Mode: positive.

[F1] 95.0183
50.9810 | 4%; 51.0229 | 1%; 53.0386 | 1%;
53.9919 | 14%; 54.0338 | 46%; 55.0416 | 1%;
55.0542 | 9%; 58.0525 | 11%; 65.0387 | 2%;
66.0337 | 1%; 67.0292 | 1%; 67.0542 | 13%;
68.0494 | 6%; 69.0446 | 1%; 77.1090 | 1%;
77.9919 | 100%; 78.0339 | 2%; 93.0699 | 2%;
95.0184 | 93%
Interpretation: Ion formula probably C2H6ClN2+. What was isolated is the M+2 isotope of that ion. The spectrum may be mixed. It comes off at 0.1 min. CE 35.

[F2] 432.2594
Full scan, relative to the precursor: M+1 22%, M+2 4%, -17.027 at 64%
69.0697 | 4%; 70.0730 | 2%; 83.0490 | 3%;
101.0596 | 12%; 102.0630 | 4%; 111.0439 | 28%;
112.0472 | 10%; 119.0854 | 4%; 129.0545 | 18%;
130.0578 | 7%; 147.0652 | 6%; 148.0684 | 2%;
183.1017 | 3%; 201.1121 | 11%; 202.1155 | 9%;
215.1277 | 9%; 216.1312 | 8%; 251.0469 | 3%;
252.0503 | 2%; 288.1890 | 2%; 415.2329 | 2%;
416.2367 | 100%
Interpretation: The ion is C21H38NO8+. Another ion of the same compound would help confirm this. It comes off at 0.9 min. CE 35.

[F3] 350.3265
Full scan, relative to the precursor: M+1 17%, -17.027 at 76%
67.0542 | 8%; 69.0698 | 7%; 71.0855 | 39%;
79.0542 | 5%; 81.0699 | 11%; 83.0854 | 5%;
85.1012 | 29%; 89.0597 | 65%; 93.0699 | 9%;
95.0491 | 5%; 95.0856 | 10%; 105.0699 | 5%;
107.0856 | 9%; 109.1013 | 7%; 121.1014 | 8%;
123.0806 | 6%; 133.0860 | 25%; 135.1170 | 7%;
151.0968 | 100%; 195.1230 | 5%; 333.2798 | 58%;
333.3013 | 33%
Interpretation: Fragment formulas: 151.0968 C6H15O4+, 95.0856 C7H11+, 93.0699 C7H9+, 85.1012 C6H13+, 81.0699 C6H9+, 71.0855 C5H11+. Tentatively 2-[2-(2-tridecoxyethoxy)ethoxy]ethanol, CCCCCCCCCCCCCOCCOCCOCCO or a related isomer (C19H40O4, [M+NH4]+). Confidence 0.51. It comes off at 0.9 min. CE 35.
Structure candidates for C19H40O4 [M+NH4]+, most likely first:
2-[2-(2-tridecoxyethoxy)ethoxy]ethanol, CCCCCCCCCCCCCOCCOCCOCCO (0.51)
none of these (0.49)

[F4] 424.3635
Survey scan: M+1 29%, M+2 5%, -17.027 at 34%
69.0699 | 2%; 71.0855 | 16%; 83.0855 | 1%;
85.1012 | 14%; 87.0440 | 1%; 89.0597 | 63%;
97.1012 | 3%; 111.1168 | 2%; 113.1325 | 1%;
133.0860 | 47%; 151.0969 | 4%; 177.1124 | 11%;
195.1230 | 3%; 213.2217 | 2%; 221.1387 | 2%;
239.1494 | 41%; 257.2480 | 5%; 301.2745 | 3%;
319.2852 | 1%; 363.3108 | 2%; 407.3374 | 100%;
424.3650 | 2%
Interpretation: Fragment formulas: 407.3374 C22H47O6+, 239.1494 C10H23O6+, 85.1012 C6H13+, 71.0855 C5H11+. Likely Laureth-5, CCCCCCCCCCCCOCCOCCOCCOCCOCCO or a close isomer (C22H46O6, [M+NH4]+). Likely class: Organooxygen compounds. Confidence 0.80. It comes off at 1.0 min. CE 35.
Structure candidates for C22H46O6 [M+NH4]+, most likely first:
Laureth-5, CCCCCCCCCCCCOCCOCCOCCOCCOCCO (0.80)
none of these (0.20)

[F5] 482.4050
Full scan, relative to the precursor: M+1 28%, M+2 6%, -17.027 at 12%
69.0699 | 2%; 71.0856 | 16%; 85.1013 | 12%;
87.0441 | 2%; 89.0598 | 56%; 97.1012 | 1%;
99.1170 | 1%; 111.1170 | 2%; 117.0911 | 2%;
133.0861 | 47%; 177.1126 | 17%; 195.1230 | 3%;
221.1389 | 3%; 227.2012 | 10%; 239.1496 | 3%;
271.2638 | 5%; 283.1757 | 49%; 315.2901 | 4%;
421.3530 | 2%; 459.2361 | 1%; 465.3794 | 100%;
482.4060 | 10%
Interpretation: C25H56NO7+; most likely C25H52O7 as [M+NH4]+. No structure assigned. Likely class: Organooxygen compounds. Confidence 0.87. It comes off at 1.0 min. CE 35.
Structure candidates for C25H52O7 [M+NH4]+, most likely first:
CCCCCCCCCCCCCOCCOCCOCCOCCOCCOCCO (0.33)
CC(C)CCCCCCCCCCOCCOCCOCCOCCOCCOCCO (0.15)
none of these (0.52)

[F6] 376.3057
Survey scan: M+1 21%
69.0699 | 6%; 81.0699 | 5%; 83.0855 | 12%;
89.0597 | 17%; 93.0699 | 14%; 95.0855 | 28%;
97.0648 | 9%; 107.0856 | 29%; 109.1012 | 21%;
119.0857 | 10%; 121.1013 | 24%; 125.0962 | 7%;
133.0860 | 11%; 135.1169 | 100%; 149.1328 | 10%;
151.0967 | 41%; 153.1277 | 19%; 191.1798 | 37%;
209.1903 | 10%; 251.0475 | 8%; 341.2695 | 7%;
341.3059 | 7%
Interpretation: Fragment formulas: 191.1798 C14H23+, 151.0967 C6H15O4+, 135.1169 C10H15+, 107.0856 C8H11+. C20H42NO5+; most likely C20H38O5 as [M+NH4]+. No structure assigned. Confidence 0.89. It comes off at 1.0 min. CE 35.

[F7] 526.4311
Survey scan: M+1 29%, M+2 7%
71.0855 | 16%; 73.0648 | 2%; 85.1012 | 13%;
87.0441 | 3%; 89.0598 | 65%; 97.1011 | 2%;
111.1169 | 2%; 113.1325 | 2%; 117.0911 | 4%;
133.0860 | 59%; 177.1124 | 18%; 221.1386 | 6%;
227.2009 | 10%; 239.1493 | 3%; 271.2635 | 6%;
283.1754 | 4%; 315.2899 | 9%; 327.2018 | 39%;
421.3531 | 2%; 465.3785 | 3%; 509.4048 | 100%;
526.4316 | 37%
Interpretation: Fragment formulas: 509.4048 C27H57O8+, 327.2018 C14H31O8+, 71.0855 C5H11+. C27H60NO8+; most likely C27H56O8 as [M+NH4]+. No structure assigned. Likely class: Organooxygen compounds. Confidence 0.89. It comes off at 1.0 min. CE 35.
Structure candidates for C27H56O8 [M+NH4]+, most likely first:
CCCCCCCCCCCCCOCCOCCOCCOCCOCCOCCOCCO (0.23)
CC(C)CCCCCCCCCCOCCOCCOCCOCCOCCOCCOCCO (0.16)
none of these (0.61)

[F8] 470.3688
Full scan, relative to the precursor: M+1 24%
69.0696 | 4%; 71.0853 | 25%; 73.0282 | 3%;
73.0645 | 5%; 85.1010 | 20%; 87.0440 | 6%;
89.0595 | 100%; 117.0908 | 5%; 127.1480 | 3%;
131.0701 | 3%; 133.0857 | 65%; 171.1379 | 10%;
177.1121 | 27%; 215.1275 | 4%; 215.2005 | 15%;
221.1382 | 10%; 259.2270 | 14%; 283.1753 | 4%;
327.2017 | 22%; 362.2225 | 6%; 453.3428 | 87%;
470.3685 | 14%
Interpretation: Peaks explained: 453.3428 C23H49O8+, 89.0595 C4H9O2+. Tentatively CCCCCCCCCOCCOCCOCCOCCOCCOCCOCCO (C23H48O8, [M+NH4]+). Likely class: Organooxygen compounds. Confidence 0.60. It comes off at 1.0 min. CE 35.
Structure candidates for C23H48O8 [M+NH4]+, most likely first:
CCCCCCCCCOCCOCCOCCOCCOCCOCCOCCO (0.60)
none of these (0.40)

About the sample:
Source: Homo sapiens
MS platform: Thermo Orbitrap Fusion Lumos Tribrid
Clinical group: leukemia
Material: pre-infusion CD19 CAR-T cells
Method: HILIC positive mode
This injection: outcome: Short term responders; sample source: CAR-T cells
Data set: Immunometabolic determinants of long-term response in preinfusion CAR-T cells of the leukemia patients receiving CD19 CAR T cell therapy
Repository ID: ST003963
